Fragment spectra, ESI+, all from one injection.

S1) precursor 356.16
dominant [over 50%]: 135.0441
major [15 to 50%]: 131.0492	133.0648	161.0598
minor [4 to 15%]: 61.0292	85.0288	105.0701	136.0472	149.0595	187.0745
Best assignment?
Small ions: 105.0701 C8H9+, 85.0288 C4H5O2+. No formula scored well. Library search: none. Retention 5.8 min.

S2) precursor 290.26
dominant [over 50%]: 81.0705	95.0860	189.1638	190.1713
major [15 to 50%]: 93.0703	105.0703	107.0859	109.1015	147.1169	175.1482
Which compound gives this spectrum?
Small ions: 147.1169 C11H15+, 109.1015 C8H13+, 107.0859 C8H11+, 105.0703 C8H9+, 95.0860 C7H11+, 93.0703 C7H9+, 81.0705 C6H9+. No formula scored well. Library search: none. Retention 7.2 min.

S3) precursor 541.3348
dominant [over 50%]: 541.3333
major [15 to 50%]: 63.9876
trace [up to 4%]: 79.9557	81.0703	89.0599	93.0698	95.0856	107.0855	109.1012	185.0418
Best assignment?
Small ions: 109.1012 C8H13+, 107.0855 C8H11+, 95.0856 C7H11+, 93.0698 C7H9+, 89.0599 C4H9O2+, 81.0703 C6H9+. No formula scored well. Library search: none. Retention 6.7 min.

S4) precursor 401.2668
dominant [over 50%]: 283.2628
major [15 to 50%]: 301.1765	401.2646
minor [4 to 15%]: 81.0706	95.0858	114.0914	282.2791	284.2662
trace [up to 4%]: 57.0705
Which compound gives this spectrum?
Small ions: 114.0914 C6H12NO+, 95.0858 C7H11+, 81.0706 C6H9+. No formula scored well. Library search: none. Retention 6.0 min.

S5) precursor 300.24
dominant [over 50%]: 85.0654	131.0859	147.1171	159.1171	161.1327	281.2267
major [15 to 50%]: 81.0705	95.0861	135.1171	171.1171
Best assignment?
Tentatively pregnenolone, CC(=O)C1CCC2C3CC=C4CC(O)CCC4(C)C3CCC12C (C21H32O2, [M+H-H2O]+). The selected precursor is its M+1 isotope peak. (p = 0.57). Retention 6.8 min.

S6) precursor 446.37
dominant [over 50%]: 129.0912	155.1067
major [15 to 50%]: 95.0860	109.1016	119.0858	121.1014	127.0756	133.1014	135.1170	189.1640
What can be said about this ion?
Best ion formula, uncertain: C29H49O3+. The selected precursor is its M+1 isotope peak. (p = 0.76). Retention 6.8 min.

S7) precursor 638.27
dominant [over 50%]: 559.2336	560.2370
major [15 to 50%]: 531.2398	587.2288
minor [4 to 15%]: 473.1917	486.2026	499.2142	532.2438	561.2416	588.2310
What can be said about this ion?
Best ion formula, uncertain: C36H37N4O7+. The selected precursor is its M+1 isotope peak. (p = 0.63). Retention 7.2 min.

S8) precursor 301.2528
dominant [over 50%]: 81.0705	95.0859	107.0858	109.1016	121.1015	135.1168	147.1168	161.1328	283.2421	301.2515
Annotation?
Small ions: 161.1328 C12H17+, 147.1168 C11H15+, 135.1168 C10H15+, 109.1016 C8H13+, 107.0858 C8H11+, 95.0859 C7H11+, 81.0705 C6H9+. No formula scored well. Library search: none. Retention 7.1 min.

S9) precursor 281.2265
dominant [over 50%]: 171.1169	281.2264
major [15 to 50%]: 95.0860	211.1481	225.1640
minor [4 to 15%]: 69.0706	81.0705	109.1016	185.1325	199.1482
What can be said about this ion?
Small ions: 171.1169 C13H15+, 109.1016 C8H13+, 95.0860 C7H11+, 81.0705 C6H9+, 69.0706 C5H9+. No formula scored well. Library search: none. Retention 6.8 min.

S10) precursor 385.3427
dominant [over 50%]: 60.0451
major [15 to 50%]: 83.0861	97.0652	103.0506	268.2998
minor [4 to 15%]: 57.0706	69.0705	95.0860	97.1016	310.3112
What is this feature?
Small ions: 103.0506 C3H7N2O2+, 97.1016 C7H13+, 97.0652 C6H9O+, 95.0860 C7H11+, 83.0861 C6H11+, 69.0705 C5H9+, 60.0451 C2H6NO+, 57.0706 C4H9+. No formula scored well. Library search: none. Retention 6.1 min.

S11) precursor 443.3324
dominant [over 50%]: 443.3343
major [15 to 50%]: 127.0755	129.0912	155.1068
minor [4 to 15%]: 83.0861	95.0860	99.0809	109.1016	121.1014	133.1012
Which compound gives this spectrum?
Small ions: 155.1068 C9H15O2+, 133.1012 C10H13+, 129.0912 C7H13O2+, 127.0755 C7H11O2+, 109.1016 C8H13+, 99.0809 C6H11O+, 95.0860 C7H11+, 83.0861 C6H11+. No formula scored well. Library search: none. Retention 7.1 min.

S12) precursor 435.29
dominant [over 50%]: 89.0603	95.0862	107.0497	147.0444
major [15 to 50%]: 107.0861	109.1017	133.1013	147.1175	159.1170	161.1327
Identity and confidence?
Small ions: 161.1327 C12H17+, 159.1170 C12H15+, 147.1175 C11H15+, 133.1013 C10H13+, 109.1017 C8H13+, 107.0861 C8H11+, 107.0497 C7H7O+, 95.0862 C7H11+, 89.0603 C4H9O2+. No formula scored well. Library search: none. Retention 7.4 min.

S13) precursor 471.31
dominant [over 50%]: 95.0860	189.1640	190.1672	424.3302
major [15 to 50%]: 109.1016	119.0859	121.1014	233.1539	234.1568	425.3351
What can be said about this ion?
Small ions: 119.0859 C9H11+, 109.1016 C8H13+, 95.0860 C7H11+. No formula scored well. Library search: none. Retention 6.1 min.

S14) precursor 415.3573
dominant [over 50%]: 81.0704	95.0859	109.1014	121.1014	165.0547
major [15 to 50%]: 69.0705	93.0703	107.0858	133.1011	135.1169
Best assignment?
Small ions: 135.1169 C10H15+, 133.1011 C10H13+, 109.1014 C8H13+, 107.0858 C8H11+, 95.0859 C7H11+, 93.0703 C7H9+, 81.0704 C6H9+, 69.0705 C5H9+. No formula scored well. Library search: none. Retention 7.2 min.

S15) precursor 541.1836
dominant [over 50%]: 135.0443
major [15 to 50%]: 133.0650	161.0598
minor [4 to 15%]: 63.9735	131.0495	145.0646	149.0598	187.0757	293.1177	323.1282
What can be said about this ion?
No formula scored well. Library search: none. Retention 5.9 min.

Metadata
Source: Euphorbiaceae
Acquired on: Q-Exactive Plus
Preparation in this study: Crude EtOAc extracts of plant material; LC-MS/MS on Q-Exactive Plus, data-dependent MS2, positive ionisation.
Material: plant crude extract
Method: Q-Exactive Plus, ddMS2, positive mode
Setting: New Caledonia
Extract: ethyl acetate
Data set: New Caledonian Euphorbiaceae part2
MassIVE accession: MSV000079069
